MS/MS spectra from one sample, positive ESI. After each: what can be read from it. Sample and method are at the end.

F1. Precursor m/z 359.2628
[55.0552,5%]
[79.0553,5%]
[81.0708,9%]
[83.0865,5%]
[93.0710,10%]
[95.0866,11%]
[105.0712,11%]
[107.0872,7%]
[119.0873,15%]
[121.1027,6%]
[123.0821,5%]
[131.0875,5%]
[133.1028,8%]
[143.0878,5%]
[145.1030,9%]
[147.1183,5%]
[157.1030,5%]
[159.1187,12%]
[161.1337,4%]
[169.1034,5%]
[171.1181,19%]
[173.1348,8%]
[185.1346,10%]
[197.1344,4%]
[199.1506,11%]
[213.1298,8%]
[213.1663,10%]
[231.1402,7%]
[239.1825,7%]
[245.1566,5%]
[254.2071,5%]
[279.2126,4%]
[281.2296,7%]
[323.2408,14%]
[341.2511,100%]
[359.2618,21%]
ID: Tentative composition C20H39O3S+. Observed at 352 s.
Annotated peaks: 359.2618 C20H39O3S+ precursor | 341.2511 C20H37O2S+ | 323.2408 C20H35OS+ | 281.2296 C18H33S+ | 245.1566 C13H25O2S+ | 239.1825 C15H27S+ | 231.1402 C12H23O2S+ | 213.1663 C13H25S+ | 213.1298 C12H21OS+ | 199.1506 C12H23S+ | 171.1181 C13H15+ | 161.1337 C12H17+ | 147.1183 C11H15+ | 105.0712 C8H9+ | 95.0866 C7H11+ | 93.0710 C7H9+ | 83.0865 C6H11+ | 81.0708 C6H9+ | 79.0553 C6H7+ | 55.0552 C4H7+

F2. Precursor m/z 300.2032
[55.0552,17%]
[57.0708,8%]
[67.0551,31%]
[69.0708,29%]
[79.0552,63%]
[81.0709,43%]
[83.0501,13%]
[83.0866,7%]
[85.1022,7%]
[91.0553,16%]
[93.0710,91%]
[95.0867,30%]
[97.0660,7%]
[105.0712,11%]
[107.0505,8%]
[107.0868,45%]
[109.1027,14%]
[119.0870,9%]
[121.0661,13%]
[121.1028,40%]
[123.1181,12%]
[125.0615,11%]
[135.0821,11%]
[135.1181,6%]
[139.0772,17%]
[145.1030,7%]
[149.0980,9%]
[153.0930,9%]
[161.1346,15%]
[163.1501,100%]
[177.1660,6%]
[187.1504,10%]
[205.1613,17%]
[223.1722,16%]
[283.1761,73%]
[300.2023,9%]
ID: Tentative composition C13H26N5O3+. The call may need more than this one scan. Observed at 352 s.
Annotated peaks: 300.2023 C13H26N5O3+ precursor | 283.1761 C13H23N4O3+ | 135.1181 C10H15+ | 123.1181 C9H15+ | 121.0661 C8H9O+ | 119.0870 C9H11+ | 107.0868 C8H11+ | 107.0505 C7H7O+ | 105.0712 C8H9+ | 97.0660 C6H9O+ | 95.0867 C7H11+ | 93.0710 C7H9+ | 91.0553 C7H7+ | 85.1022 C6H13+ | 83.0866 C6H11+ | 83.0501 C5H7O+ | 81.0709 C6H9+ | 79.0552 C6H7+ | 69.0708 C5H9+ | 67.0551 C5H7+ | 57.0708 C4H9+ | 55.0552 C4H7+

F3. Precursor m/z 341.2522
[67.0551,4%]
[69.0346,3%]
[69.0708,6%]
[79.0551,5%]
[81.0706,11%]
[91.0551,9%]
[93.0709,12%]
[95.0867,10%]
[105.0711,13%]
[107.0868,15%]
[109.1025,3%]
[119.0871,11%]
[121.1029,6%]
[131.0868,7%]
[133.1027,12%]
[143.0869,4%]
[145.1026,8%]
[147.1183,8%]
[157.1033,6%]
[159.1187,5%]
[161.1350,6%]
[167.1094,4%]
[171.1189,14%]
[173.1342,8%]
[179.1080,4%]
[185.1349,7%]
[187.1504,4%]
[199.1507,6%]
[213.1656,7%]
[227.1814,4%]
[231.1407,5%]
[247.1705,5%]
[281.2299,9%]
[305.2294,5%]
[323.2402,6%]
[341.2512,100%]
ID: Neutral losses: H2O to 323.2402, 2 H2O to 305.2294, C2H4O2 to 281.2299. Small ions: 131.0868 C10H11+, 109.1025 C8H13+, 107.0868 C8H11+, 105.0711 C8H9+, 95.0867 C7H11+, 93.0709 C7H9+, 91.0551 C7H7+, 81.0706 C6H9+, 79.0551 C6H7+, 69.0708 C5H9+, 69.0346 C4H5O+, 67.0551 C5H7+. Often a marker: 91.0551 (benzyl or tropylium); isomers are possible. Observed at 353 s.

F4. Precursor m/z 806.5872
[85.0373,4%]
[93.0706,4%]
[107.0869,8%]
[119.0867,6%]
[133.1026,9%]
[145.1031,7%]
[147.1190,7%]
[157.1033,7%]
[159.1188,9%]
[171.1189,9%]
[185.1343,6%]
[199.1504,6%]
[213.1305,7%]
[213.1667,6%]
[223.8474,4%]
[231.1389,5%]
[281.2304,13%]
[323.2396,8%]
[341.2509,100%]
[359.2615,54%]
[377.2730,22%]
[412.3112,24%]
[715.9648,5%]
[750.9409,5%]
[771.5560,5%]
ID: Small ions: 133.1026 C10H13+, 119.0867 C9H11+, 107.0869 C8H11+. Observed at 353 s.

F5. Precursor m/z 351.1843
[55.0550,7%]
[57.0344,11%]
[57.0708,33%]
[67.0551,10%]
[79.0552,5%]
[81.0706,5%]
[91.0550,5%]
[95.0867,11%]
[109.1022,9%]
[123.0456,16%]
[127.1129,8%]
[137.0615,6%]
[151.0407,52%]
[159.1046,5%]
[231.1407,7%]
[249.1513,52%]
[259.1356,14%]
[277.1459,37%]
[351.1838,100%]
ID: Likely formula C19H26O6 ([M+H]+, ion C19H27O6+). Observed at 353 s.

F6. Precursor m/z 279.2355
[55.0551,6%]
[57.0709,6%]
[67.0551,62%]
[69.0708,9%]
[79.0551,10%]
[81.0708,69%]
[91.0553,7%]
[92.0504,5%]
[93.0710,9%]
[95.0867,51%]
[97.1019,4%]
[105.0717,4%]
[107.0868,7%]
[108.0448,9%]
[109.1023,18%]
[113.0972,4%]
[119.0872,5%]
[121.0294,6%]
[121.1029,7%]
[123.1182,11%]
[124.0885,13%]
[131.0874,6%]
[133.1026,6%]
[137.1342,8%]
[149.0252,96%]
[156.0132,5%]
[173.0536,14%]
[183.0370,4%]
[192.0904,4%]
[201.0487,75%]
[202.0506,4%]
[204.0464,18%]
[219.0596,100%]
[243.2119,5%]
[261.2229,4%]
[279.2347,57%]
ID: Small ions: 79.0551 C6H7+, 69.0708 C5H9+, 67.0551 C5H7+, 57.0709 C4H9+, 55.0551 C4H7+. Observed at 353 s.

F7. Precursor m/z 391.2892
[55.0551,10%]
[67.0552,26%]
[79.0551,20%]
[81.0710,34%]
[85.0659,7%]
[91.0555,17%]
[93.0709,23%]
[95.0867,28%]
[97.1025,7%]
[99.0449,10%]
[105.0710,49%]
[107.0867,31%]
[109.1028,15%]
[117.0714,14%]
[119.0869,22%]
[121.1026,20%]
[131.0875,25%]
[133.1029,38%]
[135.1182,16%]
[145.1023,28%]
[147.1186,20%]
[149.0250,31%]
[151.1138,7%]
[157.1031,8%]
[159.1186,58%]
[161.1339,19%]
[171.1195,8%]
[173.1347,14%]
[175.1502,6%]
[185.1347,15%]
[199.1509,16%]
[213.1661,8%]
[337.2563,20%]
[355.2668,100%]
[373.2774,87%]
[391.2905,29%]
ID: Neutral losses: H2O to 373.2774, 2 H2O to 355.2668, 3 H2O to 337.2563. Small ions: 161.1339 C12H17+, 145.1023 C11H13+, 135.1182 C10H15+, 121.1026 C9H13+, 119.0869 C9H11+, 107.0867 C8H11+, 105.0710 C8H9+, 99.0449 C5H7O2+, 97.1025 C7H13+, 95.0867 C7H11+, 93.0709 C7H9+, 91.0555 C7H7+, 85.0659 C5H9O+, 81.0710 C6H9+, 79.0551 C6H7+, 67.0552 C5H7+, 55.0551 C4H7+. Often a marker: 91.0555 (benzyl or tropylium); isomers are possible. Observed at 354 s.

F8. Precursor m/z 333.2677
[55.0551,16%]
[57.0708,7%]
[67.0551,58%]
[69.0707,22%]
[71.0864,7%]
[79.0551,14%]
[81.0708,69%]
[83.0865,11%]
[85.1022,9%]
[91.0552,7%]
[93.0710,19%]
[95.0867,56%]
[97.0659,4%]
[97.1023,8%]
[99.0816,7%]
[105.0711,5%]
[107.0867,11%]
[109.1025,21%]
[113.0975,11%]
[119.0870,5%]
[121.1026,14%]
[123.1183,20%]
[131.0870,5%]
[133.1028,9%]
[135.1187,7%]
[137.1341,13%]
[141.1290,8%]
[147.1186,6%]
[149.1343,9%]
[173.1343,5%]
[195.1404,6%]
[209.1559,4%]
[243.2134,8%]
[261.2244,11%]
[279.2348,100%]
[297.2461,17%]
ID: Neutral losses: 2 H2O to 297.2461, 3 H2O to 279.2348. Small ions: 131.0870 C10H11+, 123.1183 C9H15+, 121.1026 C9H13+, 113.0975 C7H13O+, 109.1025 C8H13+, 107.0867 C8H11+, 99.0816 C6H11O+, 97.1023 C7H13+, 95.0867 C7H11+, 93.0710 C7H9+, 91.0552 C7H7+, 85.1022 C6H13+, 83.0865 C6H11+, 81.0708 C6H9+, 79.0551 C6H7+, 71.0864 C5H11+, 69.0707 C5H9+, 67.0551 C5H7+, 57.0708 C4H9+, 55.0551 C4H7+. Observed at 354 s.

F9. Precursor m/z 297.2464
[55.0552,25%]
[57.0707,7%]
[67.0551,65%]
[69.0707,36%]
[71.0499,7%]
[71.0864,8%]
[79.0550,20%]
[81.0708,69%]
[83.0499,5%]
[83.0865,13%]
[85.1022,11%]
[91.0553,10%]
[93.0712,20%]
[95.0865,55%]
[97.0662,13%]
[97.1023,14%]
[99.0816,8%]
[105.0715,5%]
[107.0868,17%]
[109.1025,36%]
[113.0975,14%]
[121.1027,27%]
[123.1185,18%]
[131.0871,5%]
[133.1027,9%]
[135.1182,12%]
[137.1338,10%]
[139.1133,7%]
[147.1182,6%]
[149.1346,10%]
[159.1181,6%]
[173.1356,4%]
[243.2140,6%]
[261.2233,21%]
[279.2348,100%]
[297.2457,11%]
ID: Neutral losses: H2O to 279.2348. Small ions: 97.1023 C7H13+, 95.0865 C7H11+, 93.0712 C7H9+, 91.0553 C7H7+, 85.1022 C6H13+, 83.0865 C6H11+, 81.0708 C6H9+, 79.0550 C6H7+, 71.0864 C5H11+, 71.0499 C4H7O+, 69.0707 C5H9+, 67.0551 C5H7+, 57.0707 C4H9+, 55.0552 C4H7+. Observed at 355 s.

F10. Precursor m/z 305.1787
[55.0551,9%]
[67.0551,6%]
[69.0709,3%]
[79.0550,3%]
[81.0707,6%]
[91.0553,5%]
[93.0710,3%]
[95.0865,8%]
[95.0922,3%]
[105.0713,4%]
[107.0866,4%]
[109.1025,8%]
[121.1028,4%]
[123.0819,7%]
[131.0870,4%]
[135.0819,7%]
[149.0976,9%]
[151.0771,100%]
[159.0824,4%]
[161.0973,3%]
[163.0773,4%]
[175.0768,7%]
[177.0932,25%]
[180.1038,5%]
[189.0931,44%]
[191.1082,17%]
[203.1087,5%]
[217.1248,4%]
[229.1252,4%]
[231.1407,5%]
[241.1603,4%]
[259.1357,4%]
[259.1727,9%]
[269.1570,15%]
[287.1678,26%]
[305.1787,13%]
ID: Neutral losses: H2O to 287.1678, 2 H2O to 269.1570. Small ions: 109.1025 C8H13+, 95.0865 C7H11+, 91.0553 C7H7+, 81.0707 C6H9+, 67.0551 C5H7+, 55.0551 C4H7+. Observed at 356 s.

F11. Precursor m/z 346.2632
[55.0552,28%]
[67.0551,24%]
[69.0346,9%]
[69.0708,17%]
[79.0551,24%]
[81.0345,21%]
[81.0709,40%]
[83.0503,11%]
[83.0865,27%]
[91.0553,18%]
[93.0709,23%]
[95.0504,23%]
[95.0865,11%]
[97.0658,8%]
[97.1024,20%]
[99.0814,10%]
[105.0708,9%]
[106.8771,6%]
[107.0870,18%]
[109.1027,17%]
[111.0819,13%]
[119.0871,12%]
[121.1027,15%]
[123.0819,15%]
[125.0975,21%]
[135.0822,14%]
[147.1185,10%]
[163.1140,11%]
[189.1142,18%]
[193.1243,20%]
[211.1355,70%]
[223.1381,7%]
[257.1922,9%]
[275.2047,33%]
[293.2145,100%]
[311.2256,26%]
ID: Neutral losses: H2O + NH3 to 311.2256. Small ions: 125.0975 C8H13O+, 123.0819 C8H11O+, 111.0819 C7H11O+, 105.0708 C8H9+, 99.0814 C6H11O+, 97.1024 C7H13+, 97.0658 C6H9O+, 95.0865 C7H11+, 95.0504 C6H7O+, 93.0709 C7H9+, 91.0553 C7H7+, 83.0865 C6H11+, 83.0503 C5H7O+, 81.0709 C6H9+, 81.0345 C5H5O+, 79.0551 C6H7+, 69.0708 C5H9+, 69.0346 C4H5O+, 67.0551 C5H7+, 55.0552 C4H7+. Often a marker: 91.0553 (benzyl or tropylium); isomers are possible. Observed at 357 s.

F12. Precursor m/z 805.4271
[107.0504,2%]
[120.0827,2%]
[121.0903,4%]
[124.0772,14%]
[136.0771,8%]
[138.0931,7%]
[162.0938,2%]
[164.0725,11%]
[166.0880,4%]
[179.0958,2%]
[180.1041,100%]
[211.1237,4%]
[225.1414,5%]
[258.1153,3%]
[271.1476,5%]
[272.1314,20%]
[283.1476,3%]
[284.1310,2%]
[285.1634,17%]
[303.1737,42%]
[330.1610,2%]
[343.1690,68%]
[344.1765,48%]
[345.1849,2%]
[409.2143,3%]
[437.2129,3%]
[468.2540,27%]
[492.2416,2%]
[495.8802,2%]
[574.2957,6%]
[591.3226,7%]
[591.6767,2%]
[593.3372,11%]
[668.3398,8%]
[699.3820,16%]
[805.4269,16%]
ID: Small ions: 136.0771 C8H10NO+, 124.0772 C7H10NO+. Observed at 357 s.

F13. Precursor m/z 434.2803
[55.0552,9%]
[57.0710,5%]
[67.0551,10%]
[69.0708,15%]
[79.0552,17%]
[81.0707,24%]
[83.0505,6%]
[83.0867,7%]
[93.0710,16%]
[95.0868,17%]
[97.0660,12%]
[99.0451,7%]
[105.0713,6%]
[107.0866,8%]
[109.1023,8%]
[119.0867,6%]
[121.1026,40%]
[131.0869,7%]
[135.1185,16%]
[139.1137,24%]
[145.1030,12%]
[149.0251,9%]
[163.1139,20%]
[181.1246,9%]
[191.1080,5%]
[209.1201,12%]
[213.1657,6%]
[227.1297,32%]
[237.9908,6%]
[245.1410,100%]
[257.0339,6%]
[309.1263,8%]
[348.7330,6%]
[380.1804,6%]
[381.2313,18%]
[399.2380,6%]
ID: Likely formula C21H36O8 ([M+NH4]+, ion C21H40NO8+). Much of the strong signal is not assigned to this ion. Observed at 357 s.

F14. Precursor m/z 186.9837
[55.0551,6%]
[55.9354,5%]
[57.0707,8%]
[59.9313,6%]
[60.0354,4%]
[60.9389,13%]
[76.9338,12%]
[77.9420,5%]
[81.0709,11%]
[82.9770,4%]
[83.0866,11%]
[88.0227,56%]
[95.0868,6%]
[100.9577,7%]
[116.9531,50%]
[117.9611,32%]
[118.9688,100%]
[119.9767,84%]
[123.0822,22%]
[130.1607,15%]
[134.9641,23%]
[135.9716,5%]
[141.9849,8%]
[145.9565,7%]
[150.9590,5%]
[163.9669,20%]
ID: Likely inorganic or metal-containing ion. Observed at 359 s.

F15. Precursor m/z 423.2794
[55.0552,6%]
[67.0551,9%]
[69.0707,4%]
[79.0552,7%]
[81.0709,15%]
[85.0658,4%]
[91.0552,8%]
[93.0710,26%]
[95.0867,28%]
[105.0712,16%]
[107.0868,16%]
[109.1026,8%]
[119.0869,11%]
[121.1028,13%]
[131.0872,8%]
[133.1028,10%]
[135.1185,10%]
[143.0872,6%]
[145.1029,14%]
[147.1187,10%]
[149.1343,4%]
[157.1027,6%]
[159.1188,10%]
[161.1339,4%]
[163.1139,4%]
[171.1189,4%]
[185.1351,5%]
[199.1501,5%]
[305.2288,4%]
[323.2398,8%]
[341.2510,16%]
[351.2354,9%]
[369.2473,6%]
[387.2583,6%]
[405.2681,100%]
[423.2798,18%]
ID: Neutral losses: H2O to 405.2681. Small ions: 157.1027 C12H13+, 119.0869 C9H11+, 109.1026 C8H13+, 107.0868 C8H11+, 105.0712 C8H9+, 95.0867 C7H11+, 93.0710 C7H9+, 91.0552 C7H7+, 81.0709 C6H9+, 79.0552 C6H7+, 67.0551 C5H7+, 55.0552 C4H7+. Observed at 360 s.

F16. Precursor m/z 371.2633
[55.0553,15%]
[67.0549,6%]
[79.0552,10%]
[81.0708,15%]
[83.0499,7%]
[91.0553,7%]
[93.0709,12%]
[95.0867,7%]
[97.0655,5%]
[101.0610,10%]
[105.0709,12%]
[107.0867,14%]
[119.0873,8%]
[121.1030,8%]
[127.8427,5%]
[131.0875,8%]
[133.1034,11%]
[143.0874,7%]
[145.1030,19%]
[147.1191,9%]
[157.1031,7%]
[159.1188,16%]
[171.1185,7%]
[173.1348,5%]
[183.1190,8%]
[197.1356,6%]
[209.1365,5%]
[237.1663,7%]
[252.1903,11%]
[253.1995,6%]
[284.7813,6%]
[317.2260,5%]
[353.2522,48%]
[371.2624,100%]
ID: Neutral losses: H2O to 353.2522. Small ions: 171.1185 C13H15+, 107.0867 C8H11+, 105.0709 C8H9+, 101.0610 C5H9O2+, 97.0655 C6H9O+, 95.0867 C7H11+, 93.0709 C7H9+, 91.0553 C7H7+, 83.0499 C5H7O+, 81.0708 C6H9+, 79.0552 C6H7+, 67.0549 C5H7+, 55.0553 C4H7+. Observed at 360 s.

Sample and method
Source: Mus musculus
MS platform: Q Exactive
Dataset: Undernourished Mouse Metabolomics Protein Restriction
